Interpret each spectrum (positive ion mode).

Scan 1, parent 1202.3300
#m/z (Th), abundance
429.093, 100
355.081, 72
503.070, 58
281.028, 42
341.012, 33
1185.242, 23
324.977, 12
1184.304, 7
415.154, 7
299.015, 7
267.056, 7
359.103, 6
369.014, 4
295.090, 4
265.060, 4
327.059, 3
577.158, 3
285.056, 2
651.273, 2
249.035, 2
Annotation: Likely siloxane background ion. This scan alone may not settle the call. Confidence 0.93. Retention 1555 s.

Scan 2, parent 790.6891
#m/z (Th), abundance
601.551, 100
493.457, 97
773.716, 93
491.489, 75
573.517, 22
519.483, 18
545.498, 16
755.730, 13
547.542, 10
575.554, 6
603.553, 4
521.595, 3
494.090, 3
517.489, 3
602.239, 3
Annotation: Ion formula C49H92NO6+; adduct and structure open. This scan alone may not settle the call. Retention 1570 s.

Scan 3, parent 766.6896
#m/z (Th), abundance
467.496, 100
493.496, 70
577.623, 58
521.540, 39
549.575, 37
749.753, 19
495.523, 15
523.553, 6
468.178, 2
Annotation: Ion formula C47H92NO6+; adduct and structure open. This scan alone may not settle the call. Retention 1599 s.

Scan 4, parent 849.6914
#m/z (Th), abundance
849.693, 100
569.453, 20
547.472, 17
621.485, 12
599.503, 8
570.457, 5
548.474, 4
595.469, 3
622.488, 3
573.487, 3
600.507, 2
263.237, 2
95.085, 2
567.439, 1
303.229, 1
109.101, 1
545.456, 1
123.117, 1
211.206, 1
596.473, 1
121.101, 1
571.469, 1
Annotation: Best ion formula, uncertain: C53H94NaO6+. Retention 1609 s.
Fragment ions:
- 95.085 C7H11+
- 109.101 C8H13+
- 123.117 C9H15+
- 211.206 C14H27O+
- 263.237 C18H31O+
- 303.229 C18H32NaO2+
- 545.456 C35H61O4+
- 547.472 C35H63O4+
- 573.487 C37H65O4+
- 599.503 C39H67O4+
- 621.485 C39H66NaO4+
- 849.693 C53H94NaO6+ precursor

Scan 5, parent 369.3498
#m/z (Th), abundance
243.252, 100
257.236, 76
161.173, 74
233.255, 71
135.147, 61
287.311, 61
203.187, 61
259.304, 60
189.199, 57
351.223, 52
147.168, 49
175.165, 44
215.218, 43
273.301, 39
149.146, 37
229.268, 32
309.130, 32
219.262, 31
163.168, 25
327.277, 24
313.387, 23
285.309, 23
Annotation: Ion formula C27H45+; adduct and structure open. This scan alone may not settle the call. Some main peaks are unassigned, so the spectrum may be mixed. Retention 1565 s.

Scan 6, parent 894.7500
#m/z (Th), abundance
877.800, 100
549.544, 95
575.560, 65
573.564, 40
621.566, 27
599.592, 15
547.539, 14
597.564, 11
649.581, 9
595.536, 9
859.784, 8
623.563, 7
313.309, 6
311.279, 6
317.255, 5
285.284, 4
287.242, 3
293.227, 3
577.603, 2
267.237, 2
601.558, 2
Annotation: Ion formula C57H100NO6+; adduct and structure open. This scan alone may not settle the call. Retention 1614 s.

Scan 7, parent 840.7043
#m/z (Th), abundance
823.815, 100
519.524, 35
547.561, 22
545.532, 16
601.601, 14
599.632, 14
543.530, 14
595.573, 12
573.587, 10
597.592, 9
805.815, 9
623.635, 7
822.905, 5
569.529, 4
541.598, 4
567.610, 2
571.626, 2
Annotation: Best ion formula, uncertain: C53H94NO6+. Retention 1563 s.

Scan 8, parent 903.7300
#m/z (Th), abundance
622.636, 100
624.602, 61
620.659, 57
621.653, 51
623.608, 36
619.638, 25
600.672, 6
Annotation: Best ion formula, uncertain: C57H98NaO6+. Retention 1619 s.

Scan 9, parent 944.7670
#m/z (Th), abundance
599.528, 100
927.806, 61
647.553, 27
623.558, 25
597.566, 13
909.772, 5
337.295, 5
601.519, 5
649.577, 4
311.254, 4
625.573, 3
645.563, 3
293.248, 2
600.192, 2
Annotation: Ion formula C61H102NO6+; adduct and structure open. This scan alone may not settle the call. Retention 1593 s.

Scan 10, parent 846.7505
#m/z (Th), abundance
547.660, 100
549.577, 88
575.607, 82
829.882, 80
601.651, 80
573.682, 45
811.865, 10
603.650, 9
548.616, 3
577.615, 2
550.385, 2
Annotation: Ion formula C53H100NO6+; adduct and structure open. This scan alone may not settle the call. Retention 1634 s.

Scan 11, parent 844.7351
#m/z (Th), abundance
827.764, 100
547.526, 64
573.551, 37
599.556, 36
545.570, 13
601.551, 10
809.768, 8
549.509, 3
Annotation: Best ion formula, uncertain: C53H98NO6+. Retention 1606 s.

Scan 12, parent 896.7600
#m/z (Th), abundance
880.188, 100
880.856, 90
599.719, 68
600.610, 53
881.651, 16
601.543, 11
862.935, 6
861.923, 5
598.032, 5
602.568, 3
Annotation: Best ion formula, uncertain: C57H100NO6+. What was isolated is the M+2 isotope of that ion. Retention 1612 s.

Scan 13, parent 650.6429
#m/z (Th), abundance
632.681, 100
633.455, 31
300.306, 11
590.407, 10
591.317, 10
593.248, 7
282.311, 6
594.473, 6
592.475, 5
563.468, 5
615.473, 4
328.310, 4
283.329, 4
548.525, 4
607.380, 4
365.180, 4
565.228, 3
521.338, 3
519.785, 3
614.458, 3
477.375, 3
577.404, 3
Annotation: Ion formula C42H84NO3+; adduct and structure open. This scan alone may not settle the call. Retention 1531 s.

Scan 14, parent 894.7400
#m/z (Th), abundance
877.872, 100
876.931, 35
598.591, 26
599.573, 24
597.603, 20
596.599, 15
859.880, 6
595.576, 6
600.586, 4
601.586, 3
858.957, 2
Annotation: Best ion formula, uncertain: C57H98NO6+. What was isolated is the M+2 isotope of that ion. Retention 1564 s.

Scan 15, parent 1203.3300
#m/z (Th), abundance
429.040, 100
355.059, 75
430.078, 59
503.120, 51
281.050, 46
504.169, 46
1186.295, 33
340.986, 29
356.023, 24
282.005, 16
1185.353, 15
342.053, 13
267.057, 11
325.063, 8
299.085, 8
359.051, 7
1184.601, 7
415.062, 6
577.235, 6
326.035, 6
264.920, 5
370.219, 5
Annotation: Likely siloxane background ion. This scan alone may not settle the call. Confidence 0.93. Retention 1555 s.

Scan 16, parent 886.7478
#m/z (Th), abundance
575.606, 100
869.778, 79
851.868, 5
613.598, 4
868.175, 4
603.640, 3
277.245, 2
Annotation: Best ion formula, uncertain: C55H100NO7+. This scan alone may not settle the call. Retention 1583 s.

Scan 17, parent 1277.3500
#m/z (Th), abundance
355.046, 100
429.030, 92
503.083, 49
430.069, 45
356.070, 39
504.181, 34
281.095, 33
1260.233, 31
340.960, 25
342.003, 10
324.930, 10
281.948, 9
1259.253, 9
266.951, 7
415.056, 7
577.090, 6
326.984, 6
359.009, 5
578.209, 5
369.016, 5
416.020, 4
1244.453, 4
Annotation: Likely siloxane background ion. This scan alone may not settle the call. Confidence 0.93. Retention 1571 s.

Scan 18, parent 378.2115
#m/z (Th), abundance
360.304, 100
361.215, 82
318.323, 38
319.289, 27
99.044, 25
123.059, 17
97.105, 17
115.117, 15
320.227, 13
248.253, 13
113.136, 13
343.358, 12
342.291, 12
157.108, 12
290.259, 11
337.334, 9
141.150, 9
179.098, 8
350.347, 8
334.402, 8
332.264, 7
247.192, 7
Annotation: By mass alone: 157.108 C6H13N4O+, 99.044 C5H7O2+. Retention 1544 s.

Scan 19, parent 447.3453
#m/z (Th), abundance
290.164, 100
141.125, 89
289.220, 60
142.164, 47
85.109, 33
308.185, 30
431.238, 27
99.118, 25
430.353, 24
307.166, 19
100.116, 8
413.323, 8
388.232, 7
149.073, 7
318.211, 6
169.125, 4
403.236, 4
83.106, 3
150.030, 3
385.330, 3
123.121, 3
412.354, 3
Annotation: Best ion formula, uncertain: C28H47O4+. Some main peaks are unassigned, so the spectrum may be mixed. Retention 1542 s.

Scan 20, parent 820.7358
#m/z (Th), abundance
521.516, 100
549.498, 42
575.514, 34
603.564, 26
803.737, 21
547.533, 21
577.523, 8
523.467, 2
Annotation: Best ion formula, uncertain: C51H98NO6+. This scan alone may not settle the call. Retention 1632 s.

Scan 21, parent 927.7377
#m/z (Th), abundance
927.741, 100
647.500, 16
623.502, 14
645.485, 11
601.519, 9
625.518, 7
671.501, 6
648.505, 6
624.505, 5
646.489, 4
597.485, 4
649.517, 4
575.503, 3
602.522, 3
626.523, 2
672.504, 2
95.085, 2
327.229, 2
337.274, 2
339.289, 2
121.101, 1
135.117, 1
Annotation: Best ion formula, uncertain: C59H100NaO6+. Retention 1632 s.
Fragment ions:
- 95.085 C7H11+
- 121.101 C9H13+
- 135.117 C10H15+
- 327.229 C20H32NaO2+
- 337.274 C21H37O3+
- 339.289 C21H39O3+
- 575.503 C37H67O4+
- 601.519 C39H69O4+
- 625.518 C41H69O4+
- 671.501 C43H68NaO4+
- 927.741 C59H100NaO6+ precursor

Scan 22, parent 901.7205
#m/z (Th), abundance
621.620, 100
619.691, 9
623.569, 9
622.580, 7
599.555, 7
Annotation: Ion formula C57H98NaO6+; adduct and structure open. This scan alone may not settle the call. Retention 1614 s.

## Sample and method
Source: Homo sapiens
Acquired on: LTQ Velos ETD
Study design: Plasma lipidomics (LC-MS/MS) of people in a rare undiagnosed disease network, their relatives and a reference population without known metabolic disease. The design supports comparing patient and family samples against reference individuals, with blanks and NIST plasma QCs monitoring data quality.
This injection: method: LC-MS/MS lipidomics positive mode; material: blood plasma; clinical group: reference population, no known metabolic disease
Study: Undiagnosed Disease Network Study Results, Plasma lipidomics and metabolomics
